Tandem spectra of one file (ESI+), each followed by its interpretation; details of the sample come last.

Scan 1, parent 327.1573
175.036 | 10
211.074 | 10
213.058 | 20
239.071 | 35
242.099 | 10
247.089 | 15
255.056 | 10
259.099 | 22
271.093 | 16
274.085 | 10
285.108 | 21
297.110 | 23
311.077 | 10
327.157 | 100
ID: Composition C20H23O4+; not identified further. A better scan would help confirm this. Eluted at 1.7 min.

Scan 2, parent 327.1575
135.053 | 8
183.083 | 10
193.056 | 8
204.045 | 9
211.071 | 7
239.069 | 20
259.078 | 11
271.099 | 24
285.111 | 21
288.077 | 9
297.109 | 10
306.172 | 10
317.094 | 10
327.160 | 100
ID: Ion formula probably C20H23O4+. Eluted at 2.1 min.

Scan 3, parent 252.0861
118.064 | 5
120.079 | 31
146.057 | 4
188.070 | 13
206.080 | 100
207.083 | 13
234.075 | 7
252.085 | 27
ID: [M+H]+ of C12H13NO5, probably n-carboxyacetyl-d-phenylalanine, O=C(O)CC(=O)NC(Cc1ccccc1)C(=O)O. Likely class: Carboxylic acids and derivatives. Eluted at 2.0 min.
Structure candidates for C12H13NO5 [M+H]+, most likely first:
- n-carboxyacetyl-d-phenylalanine, O=C(O)CC(=O)NC(Cc1ccccc1)C(=O)O: 73%
- none of these: 27%
Peak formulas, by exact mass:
- 118.064 C8H8N+ loss of C4H6O5
- 188.070 C11H10NO2+ loss of CH2O2 + H2O
- 206.080 C11H12NO3+ loss of CH2O2
- 234.075 C12H12NO4+ loss of H2O
- 252.085 C12H14NO5+ precursor

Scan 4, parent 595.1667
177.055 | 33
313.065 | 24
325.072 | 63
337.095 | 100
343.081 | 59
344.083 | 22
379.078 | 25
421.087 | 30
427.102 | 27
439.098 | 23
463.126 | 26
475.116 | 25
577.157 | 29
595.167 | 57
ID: Ion formula probably C27H31O15+. Eluted at 1.9 min.
Peak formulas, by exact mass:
- 177.055 C10H9O3+
- 325.072 C18H13O6+
- 337.095 C9H21O13+
- 343.081 C18H15O7+
- 427.102 C22H19O9+ loss of C5H12O6
- 463.126 C22H23O11+ loss of C5H8O4
- 577.157 C27H29O14+ loss of H2O
- 595.167 C27H31O15+ precursor

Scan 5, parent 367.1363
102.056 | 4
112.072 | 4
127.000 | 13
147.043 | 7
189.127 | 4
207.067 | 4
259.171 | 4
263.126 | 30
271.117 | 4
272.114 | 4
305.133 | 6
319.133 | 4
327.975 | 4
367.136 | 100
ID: Ion formula probably C16H24NaO8+. Eluted at 1.8 min.
Peak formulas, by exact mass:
- 127.000 C3H4NaO4+
- 189.127 C13H17O+ loss of C3H7NaO7
- 207.067 C11H11O4+ loss of C5H13NaO4
- 305.133 C15H22NaO5+ loss of CH2O3
- 367.136 C16H24NaO8+ precursor

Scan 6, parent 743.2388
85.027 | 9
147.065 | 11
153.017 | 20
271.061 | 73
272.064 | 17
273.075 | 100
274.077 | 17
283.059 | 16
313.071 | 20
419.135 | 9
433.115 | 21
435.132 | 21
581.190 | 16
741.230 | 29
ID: C33H43O19+; most likely C33H42O19 as [M+H]+. No structure assigned. Likely class: Flavonoids. Eluted at 2.0 min.
Peak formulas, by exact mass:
- 85.027 C4H5O2+
- 147.065 C6H11O4+
- 153.017 C7H5O4+
- 271.061 C15H11O5+
- 273.075 C15H13O5+
- 283.059 C16H11O5+
- 313.071 C17H13O6+
- 419.135 C21H23O9+
- 435.132 C14H27O15+

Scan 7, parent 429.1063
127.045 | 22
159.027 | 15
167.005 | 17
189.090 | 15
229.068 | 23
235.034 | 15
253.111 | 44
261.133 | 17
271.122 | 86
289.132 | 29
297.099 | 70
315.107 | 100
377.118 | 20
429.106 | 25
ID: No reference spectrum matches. No confident formula. Eluted at 1.8 min.

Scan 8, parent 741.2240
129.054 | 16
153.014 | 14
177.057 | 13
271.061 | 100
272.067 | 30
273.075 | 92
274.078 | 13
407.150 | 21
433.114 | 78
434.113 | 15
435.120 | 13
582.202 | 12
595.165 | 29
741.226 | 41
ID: [M+H]+ of C33H40O19; probably Apigenin 7-rutinoside-4'-glucoside, CC1OC(OCC2OC(Oc3cc(O)c4c(=O)cc(-c5ccc(OC6OC(CO)C(O)C(O)C6O)cc5)oc4c3)C(O)C(O)C2O)C(O)C(O)C1O or a near isomer. Eluted at 2.0 min.
Peak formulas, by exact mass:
- 129.054 C6H9O3+
- 271.061 C15H11O5+
- 273.075 C15H13O5+
- 407.150 C24H23O6+
- 433.114 C21H21O10+
- 595.165 C27H31O15+ loss of C6H10O4
- 741.226 C33H41O19+ precursor

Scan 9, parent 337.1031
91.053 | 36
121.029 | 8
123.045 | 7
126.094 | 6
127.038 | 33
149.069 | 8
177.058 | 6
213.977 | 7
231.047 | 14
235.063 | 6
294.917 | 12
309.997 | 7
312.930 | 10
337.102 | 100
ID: Ion formula probably C18H18NaO5+. This ion alone may not settle the call. Eluted at 2.1 min.

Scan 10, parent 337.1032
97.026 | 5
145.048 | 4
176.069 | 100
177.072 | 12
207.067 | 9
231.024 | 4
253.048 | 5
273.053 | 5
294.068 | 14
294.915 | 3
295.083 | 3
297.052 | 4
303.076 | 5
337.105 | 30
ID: Ion formula probably C18H18NaO5+. A better scan would help confirm this. Eluted at 1.7 min.
Peak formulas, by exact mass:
- 97.026 C3H6NaO2+
- 337.105 C18H18NaO5+ precursor

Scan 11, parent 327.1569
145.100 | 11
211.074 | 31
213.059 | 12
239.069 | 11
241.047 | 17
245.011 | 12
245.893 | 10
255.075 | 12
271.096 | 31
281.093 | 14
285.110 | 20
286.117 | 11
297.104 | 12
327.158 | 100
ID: Ion formula probably C20H23O4+. A better scan would help confirm this. Eluted at 2.1 min.

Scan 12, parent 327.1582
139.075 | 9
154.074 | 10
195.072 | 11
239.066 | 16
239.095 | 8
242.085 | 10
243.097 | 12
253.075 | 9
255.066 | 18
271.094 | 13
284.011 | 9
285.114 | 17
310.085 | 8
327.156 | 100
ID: Ion formula probably C20H23O4+. Eluted at 1.8 min.

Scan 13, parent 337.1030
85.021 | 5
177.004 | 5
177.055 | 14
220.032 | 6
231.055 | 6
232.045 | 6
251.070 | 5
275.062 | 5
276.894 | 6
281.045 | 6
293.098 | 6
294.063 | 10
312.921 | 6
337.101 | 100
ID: Ion formula probably C18H18NaO5+. A better scan would help confirm this. Eluted at 1.9 min.

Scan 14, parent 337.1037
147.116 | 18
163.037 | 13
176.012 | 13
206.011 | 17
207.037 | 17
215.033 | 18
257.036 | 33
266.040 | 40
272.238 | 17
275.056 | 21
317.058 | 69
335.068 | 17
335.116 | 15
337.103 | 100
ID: Ion formula probably C18H18NaO5+. A better scan would help confirm this. Some main peaks are unassigned, so the spectrum may be mixed. Eluted at 1.8 min.

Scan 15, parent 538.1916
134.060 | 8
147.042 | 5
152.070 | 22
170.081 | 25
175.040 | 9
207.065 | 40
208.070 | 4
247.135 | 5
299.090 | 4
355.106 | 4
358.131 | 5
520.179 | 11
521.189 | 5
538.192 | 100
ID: Ion formula probably C25H32NO12+. Eluted at 2.0 min.
Peak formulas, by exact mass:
- 134.060 C8H8NO+
- 152.070 C8H10NO2+
- 170.081 C8H12NO3+
- 175.040 C10H7O3+
- 207.065 C11H11O4+
- 299.090 C17H15O5+
- 358.131 C19H20NO6+ loss of C6H12O6
- 520.179 C25H30NO11+ loss of H2O
- 538.192 C25H32NO12+ precursor

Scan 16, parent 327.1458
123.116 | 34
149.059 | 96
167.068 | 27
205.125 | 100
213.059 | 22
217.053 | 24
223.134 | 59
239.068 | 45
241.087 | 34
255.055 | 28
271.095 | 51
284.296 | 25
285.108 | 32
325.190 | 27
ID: Ion formula probably C16H23O7+. A better scan would help confirm this. Eluted at 1.9 min.

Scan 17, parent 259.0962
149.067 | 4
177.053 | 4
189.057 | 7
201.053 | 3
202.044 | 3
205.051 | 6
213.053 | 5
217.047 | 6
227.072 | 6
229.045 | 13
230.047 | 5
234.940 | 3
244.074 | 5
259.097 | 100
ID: Ion formula probably C15H15O4+. Eluted at 1.7 min.

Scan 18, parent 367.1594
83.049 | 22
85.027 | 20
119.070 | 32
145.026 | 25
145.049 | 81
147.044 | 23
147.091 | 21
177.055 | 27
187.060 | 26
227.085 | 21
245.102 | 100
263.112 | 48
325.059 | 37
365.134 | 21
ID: Ion formula probably C15H27O10+. Eluted at 1.7 min.
Structure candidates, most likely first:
- CC(C)OC1OC(COC(=O)CC(C)(O)CC(=O)O)C(O)C(O)C1O as [M+H]+: 19%
- C=CCC1OC(CO)C(O)C(OC2OC(CO)C(O)C(O)C2O)C1O as [M+H]+: 9%
- CCCOC1OC(CO)C(OC2OC(CO)C(O)C(O)C2O)C(O)C1O as [M+H-H2O]+: 4%
- none of these: 68%
Peak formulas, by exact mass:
- 83.049 C5H7O+
- 85.027 C4H5O2+
- 119.070 C5H11O3+
- 145.049 C6H9O4+
- 147.044 C9H7O2+
- 177.055 C10H9O3+ loss of C5H18O7
- 187.060 C8H11O5+ loss of C7H16O5
- 245.102 C11H17O6+ loss of C4H10O4
- 263.112 C11H19O7+ loss of C4H8O3

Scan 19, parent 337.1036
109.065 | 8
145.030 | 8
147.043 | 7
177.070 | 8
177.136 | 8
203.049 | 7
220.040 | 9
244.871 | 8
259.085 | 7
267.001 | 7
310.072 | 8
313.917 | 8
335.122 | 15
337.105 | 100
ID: Ion formula probably C18H18NaO5+. A better scan would help confirm this. Eluted at 1.9 min.

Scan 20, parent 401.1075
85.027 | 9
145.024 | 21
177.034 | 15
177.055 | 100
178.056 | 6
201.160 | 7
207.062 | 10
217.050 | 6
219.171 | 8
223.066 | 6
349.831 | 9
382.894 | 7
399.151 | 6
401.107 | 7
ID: Ion formula probably C17H21O11+. Eluted at 1.7 min.
Structure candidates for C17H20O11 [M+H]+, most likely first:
- COc1cc(C=CC(=O)OC(C(=O)O)C(O)C(OC)C(O)C(=O)O)ccc1O: 14%
- none of these: 86%
Peak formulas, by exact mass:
- 85.027 C4H5O2+
- 177.055 C10H9O3+
- 217.050 C12H9O4+ loss of C5H12O7
- 401.107 C17H21O11+ precursor

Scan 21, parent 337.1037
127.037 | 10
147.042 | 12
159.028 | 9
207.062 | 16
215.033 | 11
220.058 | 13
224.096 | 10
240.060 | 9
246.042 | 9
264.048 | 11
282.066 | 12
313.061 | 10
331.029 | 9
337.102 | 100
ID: Ion formula probably C18H18NaO5+. A better scan would help confirm this. Eluted at 2.0 min.

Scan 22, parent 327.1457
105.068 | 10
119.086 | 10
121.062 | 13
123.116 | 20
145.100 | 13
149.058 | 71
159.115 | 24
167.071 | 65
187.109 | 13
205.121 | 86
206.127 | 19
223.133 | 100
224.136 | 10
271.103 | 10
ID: Ion formula probably C16H23O7+. Eluted at 1.8 min.
Peak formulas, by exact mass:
- 119.086 C9H11+
- 123.116 C9H15+
- 145.100 C11H13+ loss of C5H10O7
- 167.071 C9H11O3+ loss of C7H12O4
- 205.121 C13H17O2+ loss of C3H6O5
- 223.133 C13H19O3+ loss of C3H4O4

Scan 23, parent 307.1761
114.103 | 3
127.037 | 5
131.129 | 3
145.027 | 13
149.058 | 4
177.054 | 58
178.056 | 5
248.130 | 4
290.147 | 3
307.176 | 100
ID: [M+H]+ of C15H22N4O3, probably Feruloyl agmatine, COc1cc(C=CC(=O)NCCCCNC(=N)N)ccc1O. Likely class: Cinnamic acids and derivatives. Eluted at 1.7 min.
Structure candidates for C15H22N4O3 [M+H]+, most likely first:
- Feruloyl agmatine, COc1cc(C=CC(=O)NCCCCNC(=N)N)ccc1O: 84%
- none of these: 16%
Peak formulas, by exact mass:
- 114.103 C5H12N3+ (piece *CCCCNC(=N)N)
- 131.129 C5H15N4+ (piece *NCCCCNC(=N)N)
- 145.027 C9H5O2+ loss of C6H18N4O
- 177.054 C10H9O3+ feruloyl acylium
- 248.130 C14H18NO3+ (piece *CCCCNC(=O)C=Cc1ccc(O)c(OC)c1)
- 290.147 C15H20N3O3+ loss of NH3
- 307.176 C15H23N4O3+ precursor

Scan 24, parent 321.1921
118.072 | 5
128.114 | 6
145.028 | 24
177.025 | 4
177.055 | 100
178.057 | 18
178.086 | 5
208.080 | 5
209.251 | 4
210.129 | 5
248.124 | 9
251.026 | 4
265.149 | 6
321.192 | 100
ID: C16H25N4O3+; most likely C16H24N4O3 as [M+H]+. No structure assigned. Likely class: Cinnamic acids and derivatives. A better scan would help confirm this. Eluted at 1.9 min.
Structure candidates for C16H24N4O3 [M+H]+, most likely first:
- COc1cc(C=CC(=O)NCCCCCNC(=N)N)ccc1O (in silico): 16%
- CNCCCCN=C(N)NC(=O)C=Cc1ccc(O)c(OC)c1: 4%
- none of these: 80%
Peak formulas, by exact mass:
- 145.028 C9H5O2+ loss of C7H20N4O
- 177.055 C10H9O3+ loss of C6H16N4
- 178.086 C10H12NO2+ loss of C6H13N3O
- 210.129 C15H16N+ loss of CH9N3O3
- 321.192 C16H25N4O3+ precursor

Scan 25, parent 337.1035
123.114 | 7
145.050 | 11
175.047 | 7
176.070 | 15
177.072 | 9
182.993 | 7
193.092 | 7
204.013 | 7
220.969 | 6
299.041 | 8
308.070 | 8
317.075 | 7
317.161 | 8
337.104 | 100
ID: Ion formula probably C18H18NaO5+. A better scan would help confirm this. Eluted at 1.8 min.

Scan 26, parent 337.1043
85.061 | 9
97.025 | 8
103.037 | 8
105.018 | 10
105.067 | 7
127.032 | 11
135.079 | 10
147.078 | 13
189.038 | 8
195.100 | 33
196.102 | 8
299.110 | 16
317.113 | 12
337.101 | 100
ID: Ion formula probably C18H18NaO5+. A better scan would help confirm this. Eluted at 2.0 min.

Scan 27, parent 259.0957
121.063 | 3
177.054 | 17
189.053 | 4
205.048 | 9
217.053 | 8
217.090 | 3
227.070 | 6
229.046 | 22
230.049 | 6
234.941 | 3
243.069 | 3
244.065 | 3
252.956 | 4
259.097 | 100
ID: C15H15O4+; most likely C15H14O4 as [M+H]+. No structure assigned. Eluted at 1.7 min.

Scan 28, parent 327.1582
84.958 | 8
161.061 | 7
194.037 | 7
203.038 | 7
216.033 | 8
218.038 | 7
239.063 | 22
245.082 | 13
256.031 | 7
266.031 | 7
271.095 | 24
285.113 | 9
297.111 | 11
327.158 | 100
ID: C20H23O4+; most likely C20H22O4 as [M+H]+. No structure assigned. Eluted at 1.8 min.

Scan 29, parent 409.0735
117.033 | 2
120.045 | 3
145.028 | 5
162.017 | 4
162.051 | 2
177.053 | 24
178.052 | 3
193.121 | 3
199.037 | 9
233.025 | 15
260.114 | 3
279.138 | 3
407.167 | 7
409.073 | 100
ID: Ion formula probably C16H18NaO11+. Eluted at 1.7 min.
Structure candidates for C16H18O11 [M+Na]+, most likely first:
- O-Feruloylgalactaric acid, COc1cc(C=CC(=O)OC(C(=O)O)C(O)C(O)C(O)C(=O)O)ccc1O: 18%
- none of these: 82%
Peak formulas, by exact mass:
- 117.033 C8H5O+
- 145.028 C9H5O2+
- 193.121 C12H17O2+
- 233.025 C6H10NaO8+ loss of C10H8O3
- 409.073 C16H18NaO11+ precursor

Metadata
Source: Citrus sinensis
Acquired on: maXis 4G
Preparation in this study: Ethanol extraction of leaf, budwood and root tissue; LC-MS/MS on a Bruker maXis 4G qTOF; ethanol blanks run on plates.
Health: Sick
Material: Leaf
Genotype: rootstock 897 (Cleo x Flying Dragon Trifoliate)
Setting: orchard grove
Strain: Ruby Red scion
Extract: ethanol
Disease rating: 4.5
Dataset: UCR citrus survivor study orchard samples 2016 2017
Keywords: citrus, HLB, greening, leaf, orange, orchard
